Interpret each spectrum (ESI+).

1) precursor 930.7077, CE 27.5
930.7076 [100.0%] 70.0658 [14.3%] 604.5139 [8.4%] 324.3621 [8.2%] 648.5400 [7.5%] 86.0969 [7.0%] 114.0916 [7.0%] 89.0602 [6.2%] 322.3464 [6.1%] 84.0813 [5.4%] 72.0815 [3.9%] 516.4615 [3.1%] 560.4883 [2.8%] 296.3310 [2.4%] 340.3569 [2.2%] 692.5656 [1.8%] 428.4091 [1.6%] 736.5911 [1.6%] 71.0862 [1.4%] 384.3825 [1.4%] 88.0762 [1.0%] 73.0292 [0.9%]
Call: Small ions: 114.0916 C6H12NO+, 89.0602 C4H9O2+, 88.0762 C4H10NO+, 86.0969 C5H12N+, 84.0813 C5H10N+, 72.0815 C4H10N+, 71.0862 C5H11+, 70.0658 C4H8N+. Commonly read as 89.0602 (polyethylene glycol unit), 86.0969 (leucine or isoleucine immonium), 84.0813 (lysine or pipecolate immonium), though other structures fit.

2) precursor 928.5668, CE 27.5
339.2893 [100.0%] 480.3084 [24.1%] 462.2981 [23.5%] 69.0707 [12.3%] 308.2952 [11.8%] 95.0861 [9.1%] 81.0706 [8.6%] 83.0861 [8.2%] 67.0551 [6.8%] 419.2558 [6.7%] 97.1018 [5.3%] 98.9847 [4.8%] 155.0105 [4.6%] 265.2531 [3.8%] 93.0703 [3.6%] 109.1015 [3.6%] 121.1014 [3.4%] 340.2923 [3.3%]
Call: Small ions: 97.1018 C7H13+, 95.0861 C7H11+, 83.0861 C6H11+, 81.0706 C6H9+.

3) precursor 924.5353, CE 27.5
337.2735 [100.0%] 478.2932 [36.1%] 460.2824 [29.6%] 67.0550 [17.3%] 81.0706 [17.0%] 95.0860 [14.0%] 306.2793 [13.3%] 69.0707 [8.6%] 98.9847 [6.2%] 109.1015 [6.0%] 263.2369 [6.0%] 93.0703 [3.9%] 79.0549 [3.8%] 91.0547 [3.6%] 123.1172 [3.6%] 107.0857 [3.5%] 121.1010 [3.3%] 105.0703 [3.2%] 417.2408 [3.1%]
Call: Small ions: 109.1015 C8H13+, 95.0860 C7H11+, 81.0706 C6H9+.

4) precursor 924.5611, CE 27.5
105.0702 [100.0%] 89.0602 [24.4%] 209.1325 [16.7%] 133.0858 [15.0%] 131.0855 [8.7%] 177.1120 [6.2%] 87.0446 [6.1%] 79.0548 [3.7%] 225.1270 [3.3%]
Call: Small ions: 133.0858 C6H13O3+, 131.0855 C10H11+, 105.0702 C8H9+, 89.0602 C4H9O2+, 87.0446 C4H7O2+. Commonly read as 133.0858 (polyethylene glycol unit), 89.0602 (polyethylene glycol unit), though other structures fit.

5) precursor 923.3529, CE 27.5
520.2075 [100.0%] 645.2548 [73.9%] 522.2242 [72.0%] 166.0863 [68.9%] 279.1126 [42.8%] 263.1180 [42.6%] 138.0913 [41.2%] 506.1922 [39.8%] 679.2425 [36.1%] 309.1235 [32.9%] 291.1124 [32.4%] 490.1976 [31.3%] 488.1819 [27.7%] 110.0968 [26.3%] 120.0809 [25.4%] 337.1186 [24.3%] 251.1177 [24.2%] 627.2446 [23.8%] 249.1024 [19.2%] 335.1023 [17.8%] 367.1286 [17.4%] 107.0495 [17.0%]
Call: Small ions: 138.0913 C8H12NO+, 120.0809 C8H10N+, 110.0968 C7H12N+, 107.0495 C7H7O+. Commonly read as 120.0809 (phenylalanine immonium), though other structures fit.

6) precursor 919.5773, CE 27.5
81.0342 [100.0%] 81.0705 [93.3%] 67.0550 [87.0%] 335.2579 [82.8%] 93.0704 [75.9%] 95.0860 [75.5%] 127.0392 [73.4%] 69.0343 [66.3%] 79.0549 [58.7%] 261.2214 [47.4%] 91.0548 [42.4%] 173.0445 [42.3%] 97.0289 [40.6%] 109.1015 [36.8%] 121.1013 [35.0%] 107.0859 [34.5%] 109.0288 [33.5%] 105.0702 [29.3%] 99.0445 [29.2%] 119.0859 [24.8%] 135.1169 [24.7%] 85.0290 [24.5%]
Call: Small ions: 135.1169 C10H15+, 127.0392 C6H7O3+, 121.1013 C9H13+, 119.0859 C9H11+, 109.1015 C8H13+, 109.0288 C6H5O2+, 107.0859 C8H11+, 105.0702 C8H9+, 99.0445 C5H7O2+, 97.0289 C5H5O2+, 95.0860 C7H11+, 93.0704 C7H9+, 91.0548 C7H7+, 85.0290 C4H5O2+, 81.0705 C6H9+, 81.0342 C5H5O+, 79.0549 C6H7+. Commonly read as 91.0548 (benzyl or tropylium), though other structures fit.

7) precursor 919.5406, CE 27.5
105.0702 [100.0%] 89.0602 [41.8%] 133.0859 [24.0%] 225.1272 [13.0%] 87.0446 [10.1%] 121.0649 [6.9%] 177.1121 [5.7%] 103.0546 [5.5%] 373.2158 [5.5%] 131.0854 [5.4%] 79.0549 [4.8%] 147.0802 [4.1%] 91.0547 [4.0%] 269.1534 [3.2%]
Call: Small ions: 133.0859 C6H13O3+, 131.0854 C10H11+, 121.0649 C8H9O+, 105.0702 C8H9+, 103.0546 C8H7+, 89.0602 C4H9O2+, 87.0446 C4H7O2+. Commonly read as 133.0859 (polyethylene glycol unit), 89.0602 (polyethylene glycol unit), though other structures fit.

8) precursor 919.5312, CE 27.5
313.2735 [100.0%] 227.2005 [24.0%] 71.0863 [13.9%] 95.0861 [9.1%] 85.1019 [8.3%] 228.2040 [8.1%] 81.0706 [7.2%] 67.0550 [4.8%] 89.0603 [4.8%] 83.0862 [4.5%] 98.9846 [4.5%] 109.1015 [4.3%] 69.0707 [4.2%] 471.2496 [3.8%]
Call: Small ions: 95.0861 C7H11+, 85.1019 C6H13+, 81.0706 C6H9+.

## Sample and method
Study organism: Cucurbita moschata
MS platform: Q Exactive
Study: Reference metabolome of Cucurbita moschata, several tissues, redundant spectra removed
